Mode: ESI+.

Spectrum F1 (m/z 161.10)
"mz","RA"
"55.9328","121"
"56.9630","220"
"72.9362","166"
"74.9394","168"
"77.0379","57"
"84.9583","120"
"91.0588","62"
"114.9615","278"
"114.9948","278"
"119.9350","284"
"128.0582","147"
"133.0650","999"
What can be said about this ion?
Reads as inorganic or metal-containing ion. This scan alone may not settle the call. Estimated probability 0.78. RT 346 s.

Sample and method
Instrument: ABI Sciex 5600 TripleTOF
Run type: standard
Sample: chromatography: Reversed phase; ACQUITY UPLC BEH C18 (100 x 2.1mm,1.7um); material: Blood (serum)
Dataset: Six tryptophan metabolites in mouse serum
